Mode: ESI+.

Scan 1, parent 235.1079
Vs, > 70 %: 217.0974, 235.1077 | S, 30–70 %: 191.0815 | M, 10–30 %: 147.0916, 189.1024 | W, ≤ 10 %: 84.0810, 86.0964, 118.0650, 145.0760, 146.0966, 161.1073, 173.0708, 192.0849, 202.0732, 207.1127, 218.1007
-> Tentatively 4-(2-hydroxyethyl)-6,7-dimethyl-1H-quinoxaline-2,3-dione, Cc1cc2[nH]c(=O)c(=O)n(CCO)c2cc1C (C12H14N2O3, [M+H]+). It comes off at 145 s.
Fragment ions: 235.1077 C12H15N2O3+ precursor; 217.0974 C12H13N2O2+ loss of H2O; 191.0815 C10H11N2O2+ loss of C2H4O; 189.1024 C11H13N2O+ loss of CH2O2; 173.0708 C10H9N2O+ loss of C2H6O2; 161.1073 C10H13N2+ loss of C2H2O3; 147.0916 C9H11N2+ loss of C3H4O3
Structure candidates for C12H14N2O3 [M+H]+, most likely first: 4-(2-hydroxyethyl)-6,7-dimethyl-1H-quinoxaline-2,3-dione, Cc1cc2[nH]c(=O)c(=O)n(CCO)c2cc1C: 0.56; none of these: 0.44

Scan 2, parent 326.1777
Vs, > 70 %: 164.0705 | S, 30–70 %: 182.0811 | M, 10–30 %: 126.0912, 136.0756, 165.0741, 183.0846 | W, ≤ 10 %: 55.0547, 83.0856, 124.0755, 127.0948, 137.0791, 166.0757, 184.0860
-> Tentative formulas, best first: C17H28NO3S+ 0.62. If right, neutral C17H27NO3S, [M+H]+. If C17H28NO3S+: fragment formulas: 182.0811 C9H12NO3+, 164.0705 C9H10NO2+, 136.0756 C8H10NO+, 126.0912 C7H12NO+, 83.0856 C6H11+. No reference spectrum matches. It comes off at 139 s.

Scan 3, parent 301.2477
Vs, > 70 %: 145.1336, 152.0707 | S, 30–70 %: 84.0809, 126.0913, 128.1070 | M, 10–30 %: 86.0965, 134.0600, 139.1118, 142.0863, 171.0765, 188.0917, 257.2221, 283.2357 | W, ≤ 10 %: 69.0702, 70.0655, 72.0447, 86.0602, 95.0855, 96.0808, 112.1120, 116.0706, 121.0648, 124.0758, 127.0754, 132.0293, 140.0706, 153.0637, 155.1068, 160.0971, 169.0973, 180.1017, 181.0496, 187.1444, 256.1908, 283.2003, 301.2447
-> Tentative formulas, best first: C16H33N2O3+ 0.80. If right, neutral C16H32N2O3, [M+H]+. If C16H33N2O3+: peaks explained: 257.2221 C14H29N2O2+, 256.1908 C14H26NO3+, 187.1444 C9H19N2O2+, 160.0971 C7H14NO3+, 155.1068 C9H15O2+, 152.0707 C8H10NO2+, 145.1336 C7H17N2O+, 142.0863 C7H12NO2+, 140.0706 C7H10NO2+, 139.1118 C9H15O+, 134.0600 C8H8NO+, 128.1070 C7H14NO+, 127.0754 C7H11O2+, 126.0913 C7H12NO+, 124.0758 C7H10NO+, 121.0648 C8H9O+, 116.0706 C5H10NO2+, 112.1120 C7H14N+, 96.0808 C6H10N+, 95.0855 C7H11+, 86.0965 C5H12N+, 86.0602 C4H8NO+, 84.0809 C5H10N+, 72.0447 C3H6NO+, 70.0655 C4H8N+, 69.0702 C5H9+. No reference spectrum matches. It comes off at 148 s.

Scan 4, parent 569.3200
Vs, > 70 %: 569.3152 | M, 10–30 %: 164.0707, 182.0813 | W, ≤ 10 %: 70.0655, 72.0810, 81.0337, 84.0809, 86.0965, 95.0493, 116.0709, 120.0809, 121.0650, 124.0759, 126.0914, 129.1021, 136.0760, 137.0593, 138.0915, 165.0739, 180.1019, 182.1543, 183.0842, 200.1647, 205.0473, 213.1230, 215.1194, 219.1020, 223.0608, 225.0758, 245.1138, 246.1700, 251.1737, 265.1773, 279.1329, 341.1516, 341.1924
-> By mass alone: 136.0760 C8H10NO+, 121.0650 C8H9O+, 116.0709 C5H10NO2+, 86.0965 C5H12N+, 84.0809 C5H10N+, 81.0337 C5H5O+, 72.0810 C4H10N+, 70.0655 C4H8N+. No confident formula. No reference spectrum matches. It comes off at 143 s.

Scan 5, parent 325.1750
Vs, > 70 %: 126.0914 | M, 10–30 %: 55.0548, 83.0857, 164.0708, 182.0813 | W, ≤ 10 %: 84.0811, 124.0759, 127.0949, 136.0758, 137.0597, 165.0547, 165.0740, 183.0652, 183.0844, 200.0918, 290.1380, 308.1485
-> Best ion formula, uncertain: C16H25N2O5+. It comes off at 144 s.
Fragment ions: 200.0918 C9H14NO4+; 183.0652 C9H11O4+; 182.0813 C9H12NO3+; 165.0547 C9H9O3+; 164.0708 C9H10NO2+; 136.0758 C8H10NO+; 126.0914 C7H12NO+; 83.0857 C6H11+; 55.0548 C4H7+

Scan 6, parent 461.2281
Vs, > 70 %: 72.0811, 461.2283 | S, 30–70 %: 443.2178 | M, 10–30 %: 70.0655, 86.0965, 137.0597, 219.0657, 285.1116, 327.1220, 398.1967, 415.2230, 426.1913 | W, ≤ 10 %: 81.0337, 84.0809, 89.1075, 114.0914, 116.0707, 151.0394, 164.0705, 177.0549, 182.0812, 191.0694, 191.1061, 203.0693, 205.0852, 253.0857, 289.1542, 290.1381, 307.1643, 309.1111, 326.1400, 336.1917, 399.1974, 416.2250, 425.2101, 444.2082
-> C24H33N2O7+; most likely C24H32N2O7 as [M+H]+. No structure assigned. It comes off at 141 s.
Fragment ions: 461.2283 C24H33N2O7+ precursor; 443.2178 C24H31N2O6+ loss of H2O; 426.1913 C24H28NO6+ loss of H2O + NH3; 415.2230 C23H31N2O5+ loss of CH2O2; 398.1967 C23H28NO5+ loss of CH5NO2; 327.1220 C19H19O5+; 326.1400 C19H20NO4+; 290.1381 C16H20NO4+; 285.1116 C17H17O4+; 219.0657 C12H11O4+; 205.0852 C12H13O3+; 137.0597 C8H9O2+; 89.1075 C4H13N2+; 86.0965 C5H12N+; 84.0809 C5H10N+; 72.0811 C4H10N+; 70.0655 C4H8N+

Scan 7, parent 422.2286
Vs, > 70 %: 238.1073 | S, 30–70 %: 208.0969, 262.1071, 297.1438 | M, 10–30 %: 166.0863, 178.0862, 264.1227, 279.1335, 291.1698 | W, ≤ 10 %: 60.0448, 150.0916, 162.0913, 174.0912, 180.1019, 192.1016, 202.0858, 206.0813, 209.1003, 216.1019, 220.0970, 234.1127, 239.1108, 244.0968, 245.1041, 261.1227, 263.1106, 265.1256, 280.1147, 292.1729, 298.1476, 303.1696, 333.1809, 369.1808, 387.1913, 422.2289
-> Best ion formula, uncertain: C21H32N3O6+. It comes off at 148 s.
Fragment ions: 422.2289 C21H32N3O6+ precursor; 303.1696 C17H23N2O3+; 297.1438 C14H21N2O5+; 291.1698 C16H23N2O3+; 279.1335 C14H19N2O4+; 264.1227 C14H18NO4+; 262.1071 C14H16NO4+; 238.1073 C12H16NO4+; 220.0970 C12H14NO3+; 208.0969 C11H14NO3+; 206.0813 C11H12NO3+; 192.1016 C11H14NO2+; 180.1019 C10H14NO2+; 178.0862 C10H12NO2+; 166.0863 C9H12NO2+; 162.0913 C10H12NO+; 60.0448 C2H6NO+
Structure candidates for C21H31N3O6 [M+H]+, most likely first: CC(OC(=O)CCN1C(=O)C2CCCCC2C1=O)C(=O)NC(=O)NC1CCCCC1: 0.39; none of these: 0.61

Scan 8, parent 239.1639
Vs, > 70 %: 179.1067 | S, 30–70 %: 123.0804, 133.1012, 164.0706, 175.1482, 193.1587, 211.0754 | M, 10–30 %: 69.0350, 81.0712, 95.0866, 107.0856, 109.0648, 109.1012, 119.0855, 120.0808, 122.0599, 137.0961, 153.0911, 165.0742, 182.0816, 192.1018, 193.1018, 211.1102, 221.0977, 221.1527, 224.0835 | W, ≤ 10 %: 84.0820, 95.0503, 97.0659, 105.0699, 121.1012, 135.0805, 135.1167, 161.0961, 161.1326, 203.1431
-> Precursor loses H2O to 221.1527, CH2O2 to 193.1587, CH2O2 + H2O to 175.1482. By mass alone: 161.1326 C12H17+, 135.1167 C10H15+, 133.1012 C10H13+, 119.0855 C9H11+, 109.1012 C8H13+, 107.0856 C8H11+, 105.0699 C8H9+. No confident formula. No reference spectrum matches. It comes off at 147 s.

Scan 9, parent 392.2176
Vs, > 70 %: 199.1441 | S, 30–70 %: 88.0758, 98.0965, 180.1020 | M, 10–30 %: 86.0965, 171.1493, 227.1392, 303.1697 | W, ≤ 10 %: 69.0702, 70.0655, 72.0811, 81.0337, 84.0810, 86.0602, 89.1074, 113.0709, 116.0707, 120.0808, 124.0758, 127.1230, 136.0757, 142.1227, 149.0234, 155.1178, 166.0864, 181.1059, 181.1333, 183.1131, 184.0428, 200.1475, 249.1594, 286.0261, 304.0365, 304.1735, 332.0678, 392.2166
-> Best ion formula, uncertain: C20H30N3O5+. It comes off at 140 s.
Fragment ions: 392.2166 C20H30N3O5+ precursor; 303.1697 C17H23N2O3+ loss of C3H7NO2; 227.1392 C11H19N2O3+; 199.1441 C10H19N2O2+; 180.1020 C10H14NO2+; 171.1493 C9H19N2O+; 166.0864 C9H12NO2+; 155.1178 C8H15N2O+; 149.0234 C8H5O3+; 142.1227 C8H16NO+; 124.0758 C7H10NO+; 120.0808 C8H10N+; 98.0965 C6H12N+; 89.1074 C4H13N2+; 88.0758 C4H10NO+; 86.0965 C5H12N+; 86.0602 C4H8NO+; 72.0811 C4H10N+; 70.0655 C4H8N+

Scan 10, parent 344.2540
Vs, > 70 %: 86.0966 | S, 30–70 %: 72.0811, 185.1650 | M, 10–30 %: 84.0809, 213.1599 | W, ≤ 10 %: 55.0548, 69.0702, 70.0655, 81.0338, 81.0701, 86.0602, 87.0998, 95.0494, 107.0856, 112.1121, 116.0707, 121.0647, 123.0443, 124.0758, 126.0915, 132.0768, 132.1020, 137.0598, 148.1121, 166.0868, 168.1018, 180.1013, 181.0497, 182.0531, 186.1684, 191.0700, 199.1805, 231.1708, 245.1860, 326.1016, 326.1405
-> Tentatively Val-Leu-Ile, CCC(C)C(NC(=O)C(CC(C)C)NC(=O)C(N)C(C)C)C(=O)O or a related isomer (C17H33N3O4, [M+H]+). Class: Polypeptides. It comes off at 145 s.
Fragment ions: 245.1860 C12H25N2O3+ loss of C5H9NO; 231.1708 C11H23N2O3+; 213.1599 C11H21N2O2+; 199.1805 C11H23N2O+; 185.1650 C10H21N2O+; 181.0497 C9H9O4+; 148.1121 C10H14N+; 132.1020 C6H14NO2+; 132.0768 C4H10N3O2+; 121.0647 C8H9O+; 116.0707 C5H10NO2+; 86.0966 C5H12N+; 84.0809 C5H10N+; 81.0338 C5H5O+; 72.0811 C4H10N+; 70.0655 C4H8N+
Structure candidates for C17H33N3O4 [M+H]+, most likely first: Val-Ile-Ile, CCC(C)C(NC(=O)C(NC(=O)C(N)C(C)C)C(C)CC)C(=O)O: 0.06; Val-Ile-Leu, CCC(C)C(NC(=O)C(N)C(C)C)C(=O)NC(CC(C)C)C(=O)O: 0.04; Val-Leu-Ile, CCC(C)C(NC(=O)C(CC(C)C)NC(=O)C(N)C(C)C)C(=O)O: 0.03; none of these: 0.87

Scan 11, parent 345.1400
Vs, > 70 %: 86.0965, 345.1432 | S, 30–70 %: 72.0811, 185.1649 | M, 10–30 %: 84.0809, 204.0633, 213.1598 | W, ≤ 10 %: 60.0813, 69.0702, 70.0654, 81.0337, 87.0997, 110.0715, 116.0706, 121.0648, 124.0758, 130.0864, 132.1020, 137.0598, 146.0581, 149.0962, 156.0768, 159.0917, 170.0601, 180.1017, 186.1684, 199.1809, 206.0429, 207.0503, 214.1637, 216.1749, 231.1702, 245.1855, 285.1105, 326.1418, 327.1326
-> By mass alone: 86.0965 C5H12N+, 84.0809 C5H10N+, 72.0811 C4H10N+, 60.0813 C3H10N+. Tentative formulas, best first: C13H21N4O7+ 0.31. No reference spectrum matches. It comes off at 143 s.

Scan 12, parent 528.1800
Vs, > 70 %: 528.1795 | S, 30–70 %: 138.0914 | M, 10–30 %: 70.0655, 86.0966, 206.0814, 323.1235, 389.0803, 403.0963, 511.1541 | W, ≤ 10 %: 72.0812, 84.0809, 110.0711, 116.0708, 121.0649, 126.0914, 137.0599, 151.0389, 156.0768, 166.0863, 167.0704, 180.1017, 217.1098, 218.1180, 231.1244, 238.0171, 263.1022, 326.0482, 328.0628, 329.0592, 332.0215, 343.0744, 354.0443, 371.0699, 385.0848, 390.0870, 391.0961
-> Precursor loses NH3 to 511.1541. By mass alone: 116.0708 C5H10NO2+, 110.0711 C5H8N3+, 86.0966 C5H12N+, 84.0809 C5H10N+, 72.0812 C4H10N+, 70.0655 C4H8N+. Tentative formulas, best first: C26H30N3O7S+ 0.34; C20H31N3NaO12+ 0.16. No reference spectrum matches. It comes off at 145 s.

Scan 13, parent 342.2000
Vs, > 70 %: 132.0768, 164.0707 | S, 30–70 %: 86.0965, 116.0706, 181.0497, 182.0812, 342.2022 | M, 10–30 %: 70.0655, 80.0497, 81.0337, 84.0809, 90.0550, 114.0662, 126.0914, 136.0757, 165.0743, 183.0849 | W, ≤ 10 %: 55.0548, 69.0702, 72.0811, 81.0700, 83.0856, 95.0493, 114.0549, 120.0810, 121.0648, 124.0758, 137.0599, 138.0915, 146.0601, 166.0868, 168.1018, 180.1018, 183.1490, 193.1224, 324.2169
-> C16H28N3O5+; most likely C16H27N3O5 as [M+H]+. No structure assigned. This scan alone may not settle the call. It comes off at 146 s.
Fragment ions: 342.2022 C16H28N3O5+ precursor; 193.1224 C12H17O2+; 183.1490 C10H19N2O+; 182.0812 C9H12NO3+; 181.0497 C9H9O4+; 180.1018 C10H14NO2+; 168.1018 C9H14NO2+; 166.0868 C9H12NO2+; 164.0707 C9H10NO2+; 146.0601 C9H8NO+; 138.0915 C8H12NO+; 137.0599 C8H9O2+; 136.0757 C8H10NO+; 132.0768 C4H10N3O2+; 126.0914 C7H12NO+; 124.0758 C7H10NO+; 121.0648 C8H9O+; 120.0810 C8H10N+; 116.0706 C5H10NO2+; 114.0662 C4H8N3O+; 114.0549 C5H8NO2+; 95.0493 C6H7O+; 90.0550 C3H8NO2+; 86.0965 C5H12N+; 84.0809 C5H10N+; 83.0856 C6H11+; 81.0700 C6H9+; 81.0337 C5H5O+; 80.0497 C5H6N+; 72.0811 C4H10N+; 70.0655 C4H8N+; 69.0702 C5H9+; 55.0548 C4H7+

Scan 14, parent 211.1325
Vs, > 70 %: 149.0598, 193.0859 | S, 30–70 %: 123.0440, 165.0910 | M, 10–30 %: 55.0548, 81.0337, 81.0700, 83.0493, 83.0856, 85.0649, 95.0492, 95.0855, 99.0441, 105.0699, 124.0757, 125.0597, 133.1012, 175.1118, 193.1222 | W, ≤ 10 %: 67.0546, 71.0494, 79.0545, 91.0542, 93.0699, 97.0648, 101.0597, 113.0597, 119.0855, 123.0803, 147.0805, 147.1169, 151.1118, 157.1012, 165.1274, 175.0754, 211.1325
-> C12H19O3+; most likely C12H18O3 as [M+H]+. No structure assigned. It comes off at 143 s.
Fragment ions: 211.1325 C12H19O3+ precursor; 193.1222 C12H17O2+ loss of H2O; 175.1118 C12H15O+ loss of 2 H2O; 165.1274 C11H17O+ loss of CH2O2; 165.0910 C10H13O2+ loss of C2H6O; 157.1012 C12H13+ loss of 3 H2O; 151.1118 C10H15O+ loss of C2H4O2; 149.0598 C9H9O2+ loss of C3H10O; 147.1169 C11H15+ loss of CH2O2 + H2O; 147.0805 C10H11O+ loss of C2H8O2; 133.1012 C10H13+ loss of C2H6O3; 125.0597 C7H9O2+ loss of C5H10O; 123.0803 C8H11O+ loss of C4H8O2; 123.0440 C7H7O2+ loss of C5H12O; 119.0855 C9H11+ loss of C3H8O3; 113.0597 C6H9O2+ loss of C6H10O; 105.0699 C8H9+; 101.0597 C5H9O2+; 99.0441 C5H7O2+; 97.0648 C6H9O+; 95.0855 C7H11+; 95.0492 C6H7O+; 93.0699 C7H9+; 91.0542 C7H7+; 85.0649 C5H9O+; 83.0856 C6H11+; 83.0493 C5H7O+; 81.0700 C6H9+; 81.0337 C5H5O+; 79.0545 C6H7+; 71.0494 C4H7O+; 67.0546 C5H7+; 55.0548 C4H7+

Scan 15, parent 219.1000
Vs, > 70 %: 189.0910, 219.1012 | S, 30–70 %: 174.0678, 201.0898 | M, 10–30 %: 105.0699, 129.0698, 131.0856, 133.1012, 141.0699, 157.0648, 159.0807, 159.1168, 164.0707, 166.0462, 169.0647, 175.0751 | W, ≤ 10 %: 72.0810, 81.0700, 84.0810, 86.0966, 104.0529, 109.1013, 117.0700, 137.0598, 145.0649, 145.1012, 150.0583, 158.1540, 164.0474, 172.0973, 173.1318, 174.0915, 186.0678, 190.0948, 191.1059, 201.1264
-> Precursor loses H2O to 201.0898. By mass alone: 159.1168 C12H15+, 145.1012 C11H13+, 141.0699 C11H9+, 133.1012 C10H13+, 131.0856 C10H11+, 129.0698 C10H9+, 117.0700 C9H9+, 109.1013 C8H13+, 105.0699 C8H9+, 86.0966 C5H12N+, 84.0810 C5H10N+, 81.0700 C6H9+, 72.0810 C4H10N+. No confident formula. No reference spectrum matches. It comes off at 143 s.

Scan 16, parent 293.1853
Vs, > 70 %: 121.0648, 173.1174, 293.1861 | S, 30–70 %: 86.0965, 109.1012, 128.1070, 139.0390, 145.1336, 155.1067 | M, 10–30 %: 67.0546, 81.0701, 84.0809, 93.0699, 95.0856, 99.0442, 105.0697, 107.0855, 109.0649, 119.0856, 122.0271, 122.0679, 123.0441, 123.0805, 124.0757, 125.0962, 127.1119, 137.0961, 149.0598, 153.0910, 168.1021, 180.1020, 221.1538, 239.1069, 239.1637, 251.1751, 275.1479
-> Best ion formula, uncertain: C16H25N2O3+. It comes off at 144 s.
Fragment ions: 293.1861 C16H25N2O3+ precursor; 251.1751 C14H23N2O2+ loss of C2H2O; 239.1637 C14H23O3+ loss of C2H2N2; 221.1538 C14H21O2+ loss of C2H4N2O; 180.1020 C10H14NO2+; 173.1174 C9H17O3+; 168.1021 C9H14NO2+; 155.1067 C9H15O2+; 153.0910 C9H13O2+; 149.0598 C9H9O2+; 145.1336 C7H17N2O+; 139.0390 C7H7O3+; 137.0961 C9H13O+; 128.1070 C7H14NO+; 127.1119 C8H15O+; 125.0962 C8H13O+; 124.0757 C7H10NO+; 123.0805 C8H11O+; 123.0441 C7H7O2+; 121.0648 C8H9O+; 119.0856 C9H11+; 109.1012 C8H13+; 109.0649 C7H9O+; 107.0855 C8H11+; 105.0697 C8H9+; 99.0442 C5H7O2+; 95.0856 C7H11+; 93.0699 C7H9+; 86.0965 C5H12N+; 84.0809 C5H10N+; 81.0701 C6H9+; 67.0546 C5H7+

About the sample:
Source: Homo sapiens
Acquired on: Q Exactive
Clinical group: healthy
Extract: ethanol-water (9:1)
Material: feces
Method: C18 positive ESI, Q Exactive
Dataset: Amerindians UrbanizationGradient
